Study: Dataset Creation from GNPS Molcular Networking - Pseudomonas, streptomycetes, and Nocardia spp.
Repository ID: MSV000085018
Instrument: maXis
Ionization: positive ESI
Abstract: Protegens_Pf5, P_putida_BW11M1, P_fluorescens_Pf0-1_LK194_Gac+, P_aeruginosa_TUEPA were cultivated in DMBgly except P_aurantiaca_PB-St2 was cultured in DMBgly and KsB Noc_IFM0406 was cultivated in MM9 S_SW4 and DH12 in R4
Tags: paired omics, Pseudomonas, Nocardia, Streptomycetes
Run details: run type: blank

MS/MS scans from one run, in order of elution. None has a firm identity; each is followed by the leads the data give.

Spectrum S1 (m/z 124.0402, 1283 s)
strong (>30%): 124.0394 [precursor] 84.9599 80.0493 [C5H6N+] 78.0337 [C5H4N+]
medium (5-30%): 122.0966 105.0698 105.0437 103.0538 99.9486 99.0031 96.0443 [C5H6NO+] 79.0540 79.0377
weak (<5%): 118.9950 104.0100 97.9902 83.0799 81.9605 80.9929 67.0535 64.9284 55.9339
Annotation: C6H6NO2+; most likely C6H5NO2 as [M+H]+. No structure assigned.

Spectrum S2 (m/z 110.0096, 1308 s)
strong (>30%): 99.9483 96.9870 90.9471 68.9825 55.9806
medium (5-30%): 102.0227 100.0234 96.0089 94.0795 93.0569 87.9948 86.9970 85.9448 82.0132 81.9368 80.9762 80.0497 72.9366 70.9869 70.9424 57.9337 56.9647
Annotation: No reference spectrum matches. No confident formula.

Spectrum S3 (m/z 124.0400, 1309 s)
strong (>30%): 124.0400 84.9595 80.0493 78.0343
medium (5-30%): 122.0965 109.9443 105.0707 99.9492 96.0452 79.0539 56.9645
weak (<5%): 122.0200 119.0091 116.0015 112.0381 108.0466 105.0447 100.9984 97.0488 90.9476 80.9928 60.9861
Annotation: C6H6NO2+; most likely C6H5NO2 as [M+H]+. No structure assigned.

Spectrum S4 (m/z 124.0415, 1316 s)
strong (>30%): 124.0394 [precursor] 84.9595 80.0495 [C5H6N+] 78.0342 [C5H4N+]
medium (5-30%): 122.0970 122.0183 107.0612 106.0279 [C6H4NO+] 105.0695 105.0457 103.0552 100.0244 96.0446 [C5H6NO+] 81.0534 79.0557
weak (<5%): 115.9438 105.0219 100.9497 95.9535 84.0446 80.9935 55.9804
Annotation: C6H6NO2+; most likely C6H5NO2 as [M+H]+. No structure assigned.
Chance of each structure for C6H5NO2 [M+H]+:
0.26 nicotinic acid, O=C(O)c1cccnc1
0.04 Isonicotinic acid, O=C(O)c1ccncc1
0.70 something else

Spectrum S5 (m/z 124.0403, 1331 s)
strong (>30%): 124.0396 [precursor] 84.9599 80.0496 [C5H6N+] 78.0341 [C5H4N+]
medium (5-30%): 122.0969 112.9902 106.0282 [C6H4NO+] 105.0696 105.0449 102.9716 100.9991 99.9483 96.0438 [C5H6NO+] 90.9483 81.0526 81.0337 [C5H5O+] 80.9931 79.0548 79.0398 60.9865
weak (<5%): 100.9489 97.0762
Annotation: C6H6NO2+; most likely C6H5NO2 as [M+H]+. No structure assigned.

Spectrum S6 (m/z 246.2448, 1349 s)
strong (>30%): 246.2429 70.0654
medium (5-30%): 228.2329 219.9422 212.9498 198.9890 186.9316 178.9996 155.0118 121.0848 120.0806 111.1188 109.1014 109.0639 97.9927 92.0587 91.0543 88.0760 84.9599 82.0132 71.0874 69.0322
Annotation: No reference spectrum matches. No confident formula. Small ions: 88.0760 C4H10NO+.

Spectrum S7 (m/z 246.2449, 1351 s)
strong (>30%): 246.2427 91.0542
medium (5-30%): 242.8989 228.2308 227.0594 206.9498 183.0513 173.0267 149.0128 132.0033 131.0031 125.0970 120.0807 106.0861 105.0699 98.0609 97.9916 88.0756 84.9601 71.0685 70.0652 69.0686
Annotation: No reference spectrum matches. No confident formula.

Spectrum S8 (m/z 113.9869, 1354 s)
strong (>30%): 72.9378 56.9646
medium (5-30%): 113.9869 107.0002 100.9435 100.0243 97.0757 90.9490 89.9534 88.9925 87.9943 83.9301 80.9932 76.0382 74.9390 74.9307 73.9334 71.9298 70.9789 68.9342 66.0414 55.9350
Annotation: Reads as inorganic or metal-containing ion.

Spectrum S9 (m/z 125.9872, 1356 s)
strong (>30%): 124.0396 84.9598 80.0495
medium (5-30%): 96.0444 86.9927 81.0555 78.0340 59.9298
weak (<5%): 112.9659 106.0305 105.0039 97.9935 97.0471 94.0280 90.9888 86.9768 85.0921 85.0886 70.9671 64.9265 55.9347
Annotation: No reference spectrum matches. No confident formula.

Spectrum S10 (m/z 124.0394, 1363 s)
strong (>30%): 124.0390 [precursor] 84.9599 80.0495 [C5H6N+] 78.0336 [C5H4N+]
medium (5-30%): 122.0969 122.0211 105.0697 104.0087 100.0240 99.9481 96.0446 [C5H6NO+] 81.0530 55.9344
weak (<5%): 121.9661 103.0211 94.0658 82.9892 81.0688 80.9812 77.0392 62.9820 62.9280
Annotation: C6H6NO2+; most likely C6H5NO2 as [M+H]+. No structure assigned.
Chance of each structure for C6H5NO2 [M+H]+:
0.18 nicotinic acid, O=C(O)c1cccnc1
0.82 something else

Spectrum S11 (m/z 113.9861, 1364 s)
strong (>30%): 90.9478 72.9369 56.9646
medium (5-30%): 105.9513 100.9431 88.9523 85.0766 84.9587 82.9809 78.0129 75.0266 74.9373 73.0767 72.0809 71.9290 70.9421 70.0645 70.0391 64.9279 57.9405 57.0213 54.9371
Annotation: Reads as inorganic or metal-containing ion. A better scan would help confirm this.

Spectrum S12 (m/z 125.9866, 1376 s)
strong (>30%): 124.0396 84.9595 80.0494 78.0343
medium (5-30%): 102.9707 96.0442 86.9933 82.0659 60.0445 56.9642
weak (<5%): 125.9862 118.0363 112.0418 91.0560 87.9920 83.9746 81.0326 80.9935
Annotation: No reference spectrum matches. No confident formula.

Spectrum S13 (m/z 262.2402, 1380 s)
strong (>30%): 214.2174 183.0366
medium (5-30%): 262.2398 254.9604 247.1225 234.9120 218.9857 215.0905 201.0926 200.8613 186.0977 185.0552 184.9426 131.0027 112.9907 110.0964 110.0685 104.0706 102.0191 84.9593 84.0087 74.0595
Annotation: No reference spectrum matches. No confident formula.

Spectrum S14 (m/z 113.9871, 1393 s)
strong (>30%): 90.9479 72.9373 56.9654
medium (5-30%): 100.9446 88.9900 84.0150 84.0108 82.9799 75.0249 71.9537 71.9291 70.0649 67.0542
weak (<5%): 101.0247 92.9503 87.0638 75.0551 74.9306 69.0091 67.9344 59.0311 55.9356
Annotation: Reads as inorganic or metal-containing ion.

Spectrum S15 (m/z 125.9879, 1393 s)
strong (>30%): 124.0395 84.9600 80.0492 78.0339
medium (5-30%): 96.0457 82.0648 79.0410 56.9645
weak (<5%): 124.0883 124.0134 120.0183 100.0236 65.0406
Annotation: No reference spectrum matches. No confident formula.

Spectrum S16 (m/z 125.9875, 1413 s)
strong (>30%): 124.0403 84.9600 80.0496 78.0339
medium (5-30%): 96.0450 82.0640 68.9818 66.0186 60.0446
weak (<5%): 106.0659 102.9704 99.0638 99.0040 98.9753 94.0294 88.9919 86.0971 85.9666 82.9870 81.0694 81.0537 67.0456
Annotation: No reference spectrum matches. No confident formula.

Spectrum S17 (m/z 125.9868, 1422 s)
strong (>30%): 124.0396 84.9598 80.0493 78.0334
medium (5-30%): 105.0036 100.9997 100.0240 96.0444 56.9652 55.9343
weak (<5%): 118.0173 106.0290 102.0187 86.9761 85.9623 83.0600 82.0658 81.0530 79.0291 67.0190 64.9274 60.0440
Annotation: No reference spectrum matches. No confident formula.

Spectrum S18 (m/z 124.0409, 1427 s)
strong (>30%): 124.0398 [precursor] 84.9600 80.0494 [C5H6N+] 78.0339 [C5H4N+]
medium (5-30%): 122.0968 105.0699 99.9486 99.0030 96.0439 [C5H6NO+] 81.9373 81.0694 81.0540 79.0548 79.0417 60.9862 56.9643
weak (<5%): 116.0045 101.0217 95.0490 81.0450 80.9920 58.9623
Annotation: C6H6NO2+; most likely C6H5NO2 as [M+H]+. No structure assigned.

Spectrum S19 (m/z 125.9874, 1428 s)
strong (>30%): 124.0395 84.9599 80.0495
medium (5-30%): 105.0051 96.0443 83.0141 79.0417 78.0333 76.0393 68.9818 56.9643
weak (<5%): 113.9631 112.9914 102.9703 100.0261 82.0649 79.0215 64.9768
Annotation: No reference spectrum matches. No confident formula.

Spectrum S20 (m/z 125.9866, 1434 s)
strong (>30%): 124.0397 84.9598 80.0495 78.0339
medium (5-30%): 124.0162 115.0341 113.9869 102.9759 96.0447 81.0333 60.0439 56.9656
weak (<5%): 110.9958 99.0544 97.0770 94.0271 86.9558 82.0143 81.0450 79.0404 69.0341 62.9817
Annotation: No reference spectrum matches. No confident formula.

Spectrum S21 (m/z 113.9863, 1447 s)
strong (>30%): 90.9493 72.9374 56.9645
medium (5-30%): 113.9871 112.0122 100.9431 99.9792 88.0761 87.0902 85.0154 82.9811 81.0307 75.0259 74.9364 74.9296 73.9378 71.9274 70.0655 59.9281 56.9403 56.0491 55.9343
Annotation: Reads as inorganic or metal-containing ion.

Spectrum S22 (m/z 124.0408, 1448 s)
strong (>30%): 124.0397 [precursor] 84.9601 80.0494 [C5H6N+] 78.0334 [C5H4N+]
medium (5-30%): 122.0961 107.0723 105.0695 96.0448 [C5H6NO+] 81.0696 79.0540 72.9362 62.9811 56.9644 55.9338
weak (<5%): 100.0246 82.0129 81.0521 79.0412 79.0003 76.0405 74.9996 71.9756
Annotation: C6H6NO2+; most likely C6H5NO2 as [M+H]+. No structure assigned.
